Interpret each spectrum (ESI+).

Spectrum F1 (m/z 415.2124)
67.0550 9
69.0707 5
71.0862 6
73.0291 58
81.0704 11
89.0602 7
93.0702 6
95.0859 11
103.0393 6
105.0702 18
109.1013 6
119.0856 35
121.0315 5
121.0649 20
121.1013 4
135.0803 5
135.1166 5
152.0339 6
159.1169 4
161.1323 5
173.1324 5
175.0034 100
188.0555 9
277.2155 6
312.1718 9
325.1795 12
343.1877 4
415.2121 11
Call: By mass alone: 173.1324 C13H17+, 121.0649 C8H9O+, 119.0856 C9H11+, 109.1013 C8H13+, 105.0702 C8H9+, 103.0393 C4H7O3+, 95.0859 C7H11+, 93.0702 C7H9+, 89.0602 C4H9O2+, 81.0704 C6H9+. Formula: undetermined. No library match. tR 7.0 min.

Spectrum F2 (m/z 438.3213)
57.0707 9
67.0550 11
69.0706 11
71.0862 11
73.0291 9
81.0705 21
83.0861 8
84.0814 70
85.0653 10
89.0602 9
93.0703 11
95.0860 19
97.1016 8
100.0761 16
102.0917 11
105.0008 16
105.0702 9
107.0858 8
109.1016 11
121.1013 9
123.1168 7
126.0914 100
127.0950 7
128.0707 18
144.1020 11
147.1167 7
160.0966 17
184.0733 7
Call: Best ion formula, uncertain: C25H44NO5+. Estimated probability 0.68. tR 6.9 min.
Peak assignments: 160.0966 = C7H14NO3+; 147.1167 = C11H15+; 144.1020 = C7H14NO2+; 128.0707 = C6H10NO2+; 126.0914 = C7H12NO+; 123.1168 = C9H15+; 121.1013 = C9H13+; 109.1016 = C8H13+; 107.0858 = C8H11+; 105.0702 = C8H9+; 102.0917 = C5H12NO+; 100.0761 = C5H10NO+; 97.1016 = C7H13+; 95.0860 = C7H11+; 93.0703 = C7H9+; 85.0653 = C5H9O+; 84.0814 = C5H10N+; 83.0861 = C6H11+; 81.0705 = C6H9+; 73.0291 = C3H5O2+; 71.0862 = C5H11+; 69.0706 = C5H9+; 67.0550 = C5H7+; 57.0707 = C4H9+

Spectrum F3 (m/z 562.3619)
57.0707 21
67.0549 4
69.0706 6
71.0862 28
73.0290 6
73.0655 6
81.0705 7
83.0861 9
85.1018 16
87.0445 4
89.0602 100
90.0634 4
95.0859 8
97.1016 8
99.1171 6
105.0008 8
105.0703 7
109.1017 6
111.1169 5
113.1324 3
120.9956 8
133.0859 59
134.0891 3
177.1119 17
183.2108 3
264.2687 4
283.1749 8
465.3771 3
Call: [M+NH4]+ of C25H52O10S; a weak lead is CCCCCCCCCCCCCOCCOCCOCCOCCOCCOCCOS(=O)(=O)O or something close to it. Estimated probability 0.63. tR 7.2 min.
Peak assignments: 283.1749 = C12H27O7+; 264.2687 = C18H34N+; 177.1119 = C8H17O4+; 133.0859 = C6H13O3+; 120.9956 = C3H5O3S+; 111.1169 = C8H15+; 109.1017 = C8H13+; 105.0703 = C8H9+; 105.0008 = C3H5O2S+; 99.1171 = C7H15+; 97.1016 = C7H13+; 95.0859 = C7H11+; 89.0602 = C4H9O2+; 85.1018 = C6H13+; 83.0861 = C6H11+; 81.0705 = C6H9+; 73.0655 = C4H9O+; 73.0290 = C3H5O2+; 71.0862 = C5H11+; 69.0706 = C5H9+; 67.0549 = C5H7+; 57.0707 = C4H9+
Ranked candidates for C25H52O10S [M+NH4]+: CCCCCCCCCCCCCOCCOCCOCCOCCOCCOCCOS(=O)(=O)O 63%; other 37%

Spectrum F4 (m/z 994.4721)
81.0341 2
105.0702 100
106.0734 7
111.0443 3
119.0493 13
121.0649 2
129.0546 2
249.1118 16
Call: Ion C60H68NO12+, likely [2M+NH4]+ of C30H32O6; structure open. Another ion of the same compound would help confirm this. Estimated probability 0.74. tR 7.1 min.
Peak assignments: 249.1118 = C14H17O4+; 119.0493 = C8H7O+; 105.0702 = C8H9+

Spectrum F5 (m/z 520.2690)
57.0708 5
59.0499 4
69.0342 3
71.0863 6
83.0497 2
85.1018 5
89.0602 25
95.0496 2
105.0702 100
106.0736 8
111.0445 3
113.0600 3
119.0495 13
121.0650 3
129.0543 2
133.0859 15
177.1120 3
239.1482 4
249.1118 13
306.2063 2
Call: By mass alone: 133.0859 C6H13O3+, 105.0702 C8H9+, 89.0602 C4H9O2+, 85.1018 C6H13+. Commonly read as 89.0602 (polyethylene glycol unit), though other structures fit. Formula: undetermined. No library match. tR 7.2 min.

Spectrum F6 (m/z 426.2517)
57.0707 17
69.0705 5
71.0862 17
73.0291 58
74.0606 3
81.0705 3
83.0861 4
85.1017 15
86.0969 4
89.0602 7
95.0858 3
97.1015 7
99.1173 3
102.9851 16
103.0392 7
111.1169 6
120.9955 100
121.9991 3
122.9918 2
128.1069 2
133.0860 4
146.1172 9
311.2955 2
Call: By mass alone: 111.1169 C8H15+, 103.0392 C4H7O3+, 97.1015 C7H13+, 89.0602 C4H9O2+, 85.1017 C6H13+. Formula: undetermined. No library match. tR 7.4 min.

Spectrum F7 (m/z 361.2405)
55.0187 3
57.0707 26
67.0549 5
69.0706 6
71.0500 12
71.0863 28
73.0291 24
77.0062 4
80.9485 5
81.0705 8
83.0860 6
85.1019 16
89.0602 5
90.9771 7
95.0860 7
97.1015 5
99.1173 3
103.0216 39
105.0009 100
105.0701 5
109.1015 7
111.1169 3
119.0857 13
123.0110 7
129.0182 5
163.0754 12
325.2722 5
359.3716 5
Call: Best ion formula, uncertain: C19H37O4S+. Estimated probability 0.53. tR 7.0 min.
Peak assignments: 163.0754 = C10H11O2+; 129.0182 = C5H5O4+; 123.0110 = C3H7O3S+; 119.0857 = C9H11+; 109.1015 = C8H13+; 105.0701 = C8H9+; 105.0009 = C3H5O2S+; 103.0216 = C4H7OS+; 97.1015 = C7H13+; 95.0860 = C7H11+; 85.1019 = C6H13+; 83.0860 = C6H11+; 81.0705 = C6H9+; 77.0062 = C2H5OS+; 73.0291 = C3H5O2+; 71.0863 = C5H11+; 71.0500 = C4H7O+; 69.0706 = C5H9+; 67.0549 = C5H7+; 57.0707 = C4H9+

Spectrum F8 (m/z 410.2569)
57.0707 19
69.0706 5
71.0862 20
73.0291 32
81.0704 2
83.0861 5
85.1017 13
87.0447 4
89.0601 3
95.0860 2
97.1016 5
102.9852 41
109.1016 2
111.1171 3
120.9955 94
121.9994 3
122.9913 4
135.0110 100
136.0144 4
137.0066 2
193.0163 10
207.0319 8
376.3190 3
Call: Best ion formula, uncertain: C19H40NO6S+. Estimated probability 0.66. tR 7.5 min.
Peak assignments: 135.0110 = C4H7O3S+; 120.9955 = C3H5O3S+; 102.9852 = C3H3O2S+; 97.1016 = C7H13+; 85.1017 = C6H13+; 83.0861 = C6H11+; 73.0291 = C3H5O2+; 71.0862 = C5H11+; 69.0706 = C5H9+; 57.0707 = C4H9+
Ranked candidates for C19H36O6S [M+NH4]+: CCCCCCCCCCCCOC(=O)CCS(=O)(=O)CCC(=O)OC (in silico) 15%; other 85%

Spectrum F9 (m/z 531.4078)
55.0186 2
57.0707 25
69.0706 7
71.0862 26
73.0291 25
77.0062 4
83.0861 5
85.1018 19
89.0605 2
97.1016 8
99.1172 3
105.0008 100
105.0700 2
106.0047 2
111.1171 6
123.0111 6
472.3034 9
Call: [M+H]+ of C30H58O5S; probably CCCCCCCCCCCCOC(=O)CCSCCC(=O)OCCCCCCC(O)CCCCC or a near isomer. Estimated probability 0.85. tR 7.0 min.
Peak assignments: 123.0111 = C3H7O3S+; 111.1171 = C8H15+; 105.0008 = C3H5O2S+; 97.1016 = C7H13+; 85.1018 = C6H13+; 83.0861 = C6H11+; 73.0291 = C3H5O2+; 71.0862 = C5H11+; 69.0706 = C5H9+; 57.0707 = C4H9+
Ranked candidates for C30H58O5S [M+H]+: Didodecyl 3,3'-sulphinylbispropionate, CCCCCCCCCCCCOC(=O)CC[S+]([O-])CCC(=O)OCCCCCCCCCCCC 30%; CCCCCCCCCCCCOC(=O)CCSCCC(=O)OCCCCCCC(O)CCCCC 5%; CCCCCCCCCCCCOC(=O)CCSCC(O)C(=O)OCCCCCCCCCCCC 4%; CC(C)CCCCCCCCCOC(=O)CC[S+]([O-])CCC(=O)OCCCCCCCCCC(C)C (in silico) 3%; CCCCCCCCCCCCOC(=O)CCSCCC(=O)OCCCCCCCCCCCCO (in silico) 3%; other 55%

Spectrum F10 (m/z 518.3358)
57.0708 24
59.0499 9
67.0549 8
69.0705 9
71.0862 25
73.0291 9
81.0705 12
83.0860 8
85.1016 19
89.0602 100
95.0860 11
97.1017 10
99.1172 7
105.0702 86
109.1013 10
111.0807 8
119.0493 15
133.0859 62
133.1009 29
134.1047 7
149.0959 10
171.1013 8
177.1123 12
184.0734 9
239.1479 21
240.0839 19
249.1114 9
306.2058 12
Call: By mass alone: 149.0959 C10H13O+, 133.0859 C6H13O3+, 111.0807 C7H11O+, 109.1013 C8H13+, 105.0702 C8H9+, 99.1172 C7H15+, 97.1017 C7H13+, 95.0860 C7H11+, 89.0602 C4H9O2+, 85.1016 C6H13+, 83.0860 C6H11+, 81.0705 C6H9+, 69.0705 C5H9+. Commonly read as 133.0859 (polyethylene glycol unit), 89.0602 (polyethylene glycol unit), though other structures fit. Formula: undetermined. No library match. tR 7.2 min.

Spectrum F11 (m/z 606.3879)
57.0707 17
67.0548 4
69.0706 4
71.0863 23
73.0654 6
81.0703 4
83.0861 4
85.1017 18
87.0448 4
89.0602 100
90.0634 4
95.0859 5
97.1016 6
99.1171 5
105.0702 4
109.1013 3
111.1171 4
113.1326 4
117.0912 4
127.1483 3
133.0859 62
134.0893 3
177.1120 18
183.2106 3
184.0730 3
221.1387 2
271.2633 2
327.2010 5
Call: [M+NH4]+ of C27H56O11S; a weak lead is CCCCCCCCCCCCCOCCOCCOCCOCCOCCOCCOCCOS(=O)(=O)O or something close to it. Estimated probability 0.62. tR 7.3 min.
Peak assignments: 177.1120 = C8H17O4+; 133.0859 = C6H13O3+; 117.0912 = C6H13O2+; 113.1326 = C8H17+; 111.1171 = C8H15+; 105.0702 = C8H9+; 99.1171 = C7H15+; 97.1016 = C7H13+; 95.0859 = C7H11+; 89.0602 = C4H9O2+; 87.0448 = C4H7O2+; 85.1017 = C6H13+; 83.0861 = C6H11+; 81.0703 = C6H9+; 73.0654 = C4H9O+; 71.0863 = C5H11+; 57.0707 = C4H9+
Ranked candidates for C27H56O11S [M+NH4]+: CCCCCCCCCCCCCOCCOCCOCCOCCOCCOCCOCCOS(=O)(=O)O 62%; other 38%

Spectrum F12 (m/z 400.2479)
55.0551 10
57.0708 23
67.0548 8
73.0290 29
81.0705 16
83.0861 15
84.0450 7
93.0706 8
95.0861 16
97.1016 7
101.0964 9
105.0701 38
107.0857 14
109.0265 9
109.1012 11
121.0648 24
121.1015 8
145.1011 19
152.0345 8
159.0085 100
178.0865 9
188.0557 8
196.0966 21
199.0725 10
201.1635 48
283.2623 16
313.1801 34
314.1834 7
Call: Best ion formula, uncertain: C24H34NO4+. Estimated probability 0.80. tR 7.1 min.
Peak assignments: 313.1801 = C20H25O3+ loss of C4H9NO; 201.1635 = C15H21+; 196.0966 = C10H14NO3+; 178.0865 = C10H12NO2+; 152.0345 = C7H6NO3+; 145.1011 = C11H13+; 121.1015 = C9H13+; 121.0648 = C8H9O+; 109.1012 = C8H13+; 107.0857 = C8H11+; 105.0701 = C8H9+; 101.0964 = C6H13O+; 97.1016 = C7H13+; 95.0861 = C7H11+; 93.0706 = C7H9+; 84.0450 = C4H6NO+; 83.0861 = C6H11+; 81.0705 = C6H9+; 73.0290 = C3H5O2+; 67.0548 = C5H7+; 57.0708 = C4H9+; 55.0551 = C4H7+

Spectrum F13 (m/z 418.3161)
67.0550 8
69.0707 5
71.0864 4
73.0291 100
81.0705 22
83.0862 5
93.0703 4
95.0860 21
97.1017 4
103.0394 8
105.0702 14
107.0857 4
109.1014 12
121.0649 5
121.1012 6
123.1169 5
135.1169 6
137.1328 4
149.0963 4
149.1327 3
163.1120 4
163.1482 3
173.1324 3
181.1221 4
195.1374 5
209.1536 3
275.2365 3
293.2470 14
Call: Ion C22H44NO6+, likely [M+NH4]+ of C22H40O6; structure open. Estimated probability 0.80. tR 7.2 min.
Peak assignments: 195.1374 = C12H19O2+; 163.1120 = C11H15O+; 149.0963 = C10H13O+; 135.1169 = C10H15+; 123.1169 = C9H15+; 121.1012 = C9H13+; 121.0649 = C8H9O+; 109.1014 = C8H13+; 107.0857 = C8H11+; 105.0702 = C8H9+; 103.0394 = C4H7O3+; 97.1017 = C7H13+; 95.0860 = C7H11+; 83.0862 = C6H11+; 81.0705 = C6H9+; 73.0291 = C3H5O2+; 71.0864 = C5H11+; 69.0707 = C5H9+; 67.0550 = C5H7+

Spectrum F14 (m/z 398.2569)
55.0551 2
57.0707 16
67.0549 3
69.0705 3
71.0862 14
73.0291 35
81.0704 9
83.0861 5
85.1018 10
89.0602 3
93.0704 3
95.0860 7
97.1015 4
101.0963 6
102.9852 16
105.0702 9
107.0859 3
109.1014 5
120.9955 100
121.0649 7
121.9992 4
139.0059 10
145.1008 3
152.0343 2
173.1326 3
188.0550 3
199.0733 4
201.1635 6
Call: By mass alone: 121.0649 C8H9O+, 105.0702 C8H9+, 101.0963 C6H13O+, 95.0860 C7H11+, 85.1018 C6H13+, 83.0861 C6H11+, 81.0704 C6H9+. Formula: undetermined. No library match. tR 7.0 min.

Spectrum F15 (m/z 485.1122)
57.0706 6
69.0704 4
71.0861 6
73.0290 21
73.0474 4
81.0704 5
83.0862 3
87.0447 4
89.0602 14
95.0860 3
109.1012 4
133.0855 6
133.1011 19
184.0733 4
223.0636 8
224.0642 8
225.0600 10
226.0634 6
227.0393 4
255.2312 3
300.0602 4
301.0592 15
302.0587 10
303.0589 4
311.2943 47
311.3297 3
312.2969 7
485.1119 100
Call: Best ion formula, uncertain: C23H21F3N2NaO3S+. Another ion of the same compound would help confirm this. Estimated probability 0.75. tR 7.4 min.
Peak assignments: 485.1119 = C23H21F3N2NaO3S+ (precursor); 300.0602 = C18H9F2NNa+; 227.0393 = C11H6F2N2Na+; 184.0733 = C10H11NNaO+; 133.1011 = C10H13+; 109.1012 = C8H13+; 95.0860 = C7H11+; 87.0447 = C4H7O2+; 83.0862 = C6H11+; 81.0704 = C6H9+; 73.0290 = C3H5O2+; 71.0861 = C5H11+; 69.0704 = C5H9+; 57.0706 = C4H9+

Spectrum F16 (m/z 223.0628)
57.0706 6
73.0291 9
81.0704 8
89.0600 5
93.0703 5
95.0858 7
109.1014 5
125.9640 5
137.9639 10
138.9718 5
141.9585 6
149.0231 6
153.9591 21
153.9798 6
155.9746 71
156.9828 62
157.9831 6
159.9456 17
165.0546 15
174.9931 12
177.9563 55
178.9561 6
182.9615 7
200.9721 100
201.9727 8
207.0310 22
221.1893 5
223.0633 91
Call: By mass alone: 95.0858 C7H11+, 89.0600 C4H9O2+, 81.0704 C6H9+. Formula: undetermined. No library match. tR 7.4 min.

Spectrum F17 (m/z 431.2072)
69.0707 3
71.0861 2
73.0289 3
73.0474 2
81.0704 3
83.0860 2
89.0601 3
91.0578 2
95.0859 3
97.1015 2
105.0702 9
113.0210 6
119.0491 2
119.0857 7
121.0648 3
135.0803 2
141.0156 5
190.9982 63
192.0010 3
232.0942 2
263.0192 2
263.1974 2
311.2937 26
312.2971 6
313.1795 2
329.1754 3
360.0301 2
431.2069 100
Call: By mass alone: 119.0857 C9H11+, 105.0702 C8H9+, 73.0289 C3H5O2+. Formula: undetermined. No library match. tR 7.4 min.

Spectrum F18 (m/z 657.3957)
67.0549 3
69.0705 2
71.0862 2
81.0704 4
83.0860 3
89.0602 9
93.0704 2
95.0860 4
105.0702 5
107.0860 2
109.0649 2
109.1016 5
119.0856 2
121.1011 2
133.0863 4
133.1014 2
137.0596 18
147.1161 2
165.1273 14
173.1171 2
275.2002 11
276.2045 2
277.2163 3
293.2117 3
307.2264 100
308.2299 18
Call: By mass alone: 165.1273 C11H17O+, 89.0602 C4H9O2+. Formula: undetermined. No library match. tR 7.0 min.

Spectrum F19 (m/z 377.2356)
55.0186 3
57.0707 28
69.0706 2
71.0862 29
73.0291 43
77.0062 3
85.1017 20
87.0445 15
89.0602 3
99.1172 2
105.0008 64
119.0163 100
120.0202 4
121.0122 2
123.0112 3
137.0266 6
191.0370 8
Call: Ion C19H37O5S+, likely [M+H]+ of C19H36O5S; structure open. Estimated probability 0.89. tR 7.0 min.
Peak assignments: 191.0370 = C7H11O4S+; 137.0266 = C4H9O3S+; 119.0163 = C4H7O2S+; 105.0008 = C3H5O2S+; 87.0445 = C4H7O2+; 85.1017 = C6H13+; 73.0291 = C3H5O2+; 71.0862 = C5H11+; 57.0707 = C4H9+

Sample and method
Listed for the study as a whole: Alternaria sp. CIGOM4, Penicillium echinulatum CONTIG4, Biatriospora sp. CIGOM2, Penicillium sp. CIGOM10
Mass spectrometer: Q Exactive Plus
Material: fungal solid rice culture extract
Extract: methanol-chloroform 1:1, defatted with hexane
Title: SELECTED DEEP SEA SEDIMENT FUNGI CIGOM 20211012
